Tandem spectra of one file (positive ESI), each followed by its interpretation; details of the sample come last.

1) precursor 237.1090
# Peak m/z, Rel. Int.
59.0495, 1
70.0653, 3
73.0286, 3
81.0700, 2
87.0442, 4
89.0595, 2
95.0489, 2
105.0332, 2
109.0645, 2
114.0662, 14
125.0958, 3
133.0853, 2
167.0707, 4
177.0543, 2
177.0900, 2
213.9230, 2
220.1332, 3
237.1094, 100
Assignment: Low-mass fragments fit 89.0595 C4H9O2+, 87.0442 C4H7O2+, 81.0700 C6H9+, 73.0286 C3H5O2+, 70.0653 C4H8N+, 59.0495 C3H7O+. It comes off at 96 s.

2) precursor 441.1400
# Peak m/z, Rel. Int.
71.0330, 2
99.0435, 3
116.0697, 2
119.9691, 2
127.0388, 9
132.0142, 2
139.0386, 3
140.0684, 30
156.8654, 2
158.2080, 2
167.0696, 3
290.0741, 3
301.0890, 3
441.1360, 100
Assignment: Formula candidates: C17H27N2NaO8P+, score 0.18. Low-mass fragments fit 116.0697 C5H10NO2+. It comes off at 96 s.

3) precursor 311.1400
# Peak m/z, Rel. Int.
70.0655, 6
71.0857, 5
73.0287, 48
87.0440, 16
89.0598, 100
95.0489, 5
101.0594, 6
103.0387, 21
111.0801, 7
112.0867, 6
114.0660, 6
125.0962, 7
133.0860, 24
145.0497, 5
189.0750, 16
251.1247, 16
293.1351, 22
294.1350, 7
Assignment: Low-mass fragments fit 103.0387 C4H7O3+, 89.0598 C4H9O2+, 87.0440 C4H7O2+, 73.0287 C3H5O2+, 71.0857 C5H11+, 70.0655 C4H8N+. It comes off at 97 s.

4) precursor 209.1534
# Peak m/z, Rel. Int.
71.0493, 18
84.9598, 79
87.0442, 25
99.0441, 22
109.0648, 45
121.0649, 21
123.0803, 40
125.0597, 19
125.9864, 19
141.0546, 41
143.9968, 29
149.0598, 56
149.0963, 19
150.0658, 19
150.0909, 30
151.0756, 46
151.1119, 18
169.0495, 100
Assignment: Tentative composition C13H21O2+. It comes off at 97 s.

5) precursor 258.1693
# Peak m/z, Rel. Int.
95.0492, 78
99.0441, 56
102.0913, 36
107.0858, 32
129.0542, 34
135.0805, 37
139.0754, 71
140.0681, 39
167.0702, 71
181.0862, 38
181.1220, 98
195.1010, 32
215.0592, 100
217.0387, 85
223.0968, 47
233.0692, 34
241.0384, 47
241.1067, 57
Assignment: The ion is C13H24NO4+. Estimated probability 0.92. It comes off at 98 s.

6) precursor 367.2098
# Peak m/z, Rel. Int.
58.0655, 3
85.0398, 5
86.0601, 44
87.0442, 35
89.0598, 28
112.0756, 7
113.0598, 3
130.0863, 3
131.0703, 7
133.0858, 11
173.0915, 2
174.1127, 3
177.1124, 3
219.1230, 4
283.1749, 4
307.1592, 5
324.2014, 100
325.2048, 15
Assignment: Low-mass fragments fit 89.0598 C4H9O2+, 87.0442 C4H7O2+, 86.0601 C4H8NO+. It comes off at 98 s.

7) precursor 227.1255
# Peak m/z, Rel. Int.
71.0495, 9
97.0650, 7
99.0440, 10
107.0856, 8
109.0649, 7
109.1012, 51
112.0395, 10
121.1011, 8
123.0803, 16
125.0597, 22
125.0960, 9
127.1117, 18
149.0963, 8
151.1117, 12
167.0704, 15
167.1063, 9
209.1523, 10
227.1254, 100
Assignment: Formula candidates: C10H20NaO4+, score 0.12. Low-mass fragments fit 71.0495 C4H7O+. It comes off at 98 s.

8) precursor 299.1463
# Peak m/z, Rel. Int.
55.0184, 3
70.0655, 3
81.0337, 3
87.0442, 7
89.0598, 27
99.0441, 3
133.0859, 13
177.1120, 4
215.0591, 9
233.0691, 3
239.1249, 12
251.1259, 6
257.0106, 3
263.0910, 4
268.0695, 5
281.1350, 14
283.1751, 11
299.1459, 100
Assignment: Precursor loses H2O to 281.1350, C2H4O2 to 239.1249. Low-mass fragments fit 89.0598 C4H9O2+, 87.0442 C4H7O2+, 70.0655 C4H8N+, 55.0184 C3H3O+. It comes off at 99 s.

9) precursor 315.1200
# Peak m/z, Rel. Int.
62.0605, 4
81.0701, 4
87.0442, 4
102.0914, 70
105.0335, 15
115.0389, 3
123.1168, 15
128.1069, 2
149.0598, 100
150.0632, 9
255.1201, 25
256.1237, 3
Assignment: [M+H]+ of C18H18O5, probably Diethylene glycol dibenzoate, O=C(OCCOCCOC(=O)c1ccccc1)c1ccccc1. Estimated probability 0.87. It comes off at 99 s.
Ranked candidates for C18H18O5 [M+H]+: Diethylene glycol dibenzoate, O=C(OCCOCCOC(=O)c1ccccc1)c1ccccc1 (0.87); none of these (0.13)

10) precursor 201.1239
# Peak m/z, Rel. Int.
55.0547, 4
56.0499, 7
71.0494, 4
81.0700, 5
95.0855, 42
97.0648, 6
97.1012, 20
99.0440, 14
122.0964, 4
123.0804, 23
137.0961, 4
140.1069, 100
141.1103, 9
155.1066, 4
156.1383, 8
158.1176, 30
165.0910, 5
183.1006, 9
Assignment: The ion is C9H17N2O3+. This scan alone may not settle the call. Estimated probability 0.97. It comes off at 99 s.

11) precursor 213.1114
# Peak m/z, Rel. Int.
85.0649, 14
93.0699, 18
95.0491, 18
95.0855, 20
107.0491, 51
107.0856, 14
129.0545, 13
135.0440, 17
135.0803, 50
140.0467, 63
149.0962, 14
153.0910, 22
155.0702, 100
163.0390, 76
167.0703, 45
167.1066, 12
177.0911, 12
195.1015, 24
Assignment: Likely formula C11H16O4 ([M+H]+, ion C11H17O4+). This scan alone may not settle the call. Estimated probability 0.91. It comes off at 99 s.

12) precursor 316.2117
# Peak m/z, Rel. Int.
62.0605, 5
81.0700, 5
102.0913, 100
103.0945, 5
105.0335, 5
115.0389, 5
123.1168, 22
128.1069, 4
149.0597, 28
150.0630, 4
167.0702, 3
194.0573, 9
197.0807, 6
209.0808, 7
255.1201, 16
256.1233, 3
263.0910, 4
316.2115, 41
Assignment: Tentative composition C16H30NO5+. Estimated probability 0.51. It comes off at 101 s.

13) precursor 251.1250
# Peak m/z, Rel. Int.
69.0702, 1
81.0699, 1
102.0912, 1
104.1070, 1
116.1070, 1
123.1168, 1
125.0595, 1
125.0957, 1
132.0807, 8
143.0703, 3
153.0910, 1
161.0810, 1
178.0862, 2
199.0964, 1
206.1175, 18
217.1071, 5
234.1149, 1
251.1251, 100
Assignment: Tentative composition C12H20NaO4+. It comes off at 101 s.

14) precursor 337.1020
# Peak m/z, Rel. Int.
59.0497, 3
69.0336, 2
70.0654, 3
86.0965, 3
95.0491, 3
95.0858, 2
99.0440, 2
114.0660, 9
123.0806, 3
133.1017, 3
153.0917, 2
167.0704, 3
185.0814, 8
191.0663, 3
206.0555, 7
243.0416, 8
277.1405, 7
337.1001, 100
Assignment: Low-mass fragments fit 133.1017 C10H13+, 95.0858 C7H11+, 86.0965 C5H12N+, 70.0654 C4H8N+, 59.0497 C3H7O+. It comes off at 101 s.

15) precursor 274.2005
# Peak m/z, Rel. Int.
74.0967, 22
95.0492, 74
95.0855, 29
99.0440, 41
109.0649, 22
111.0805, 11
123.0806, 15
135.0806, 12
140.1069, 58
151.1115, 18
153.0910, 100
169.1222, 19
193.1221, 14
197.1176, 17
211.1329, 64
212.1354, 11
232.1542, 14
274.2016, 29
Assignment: The ion is C14H28NO4+. This scan alone may not settle the call. Estimated probability 0.91. It comes off at 101 s.

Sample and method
Sample origin: Homo sapiens
Mass spectrometer: Q Exactive
Extract: ethanol-water (9:1)
Time: day 14
Material: oral cavity swab
Method: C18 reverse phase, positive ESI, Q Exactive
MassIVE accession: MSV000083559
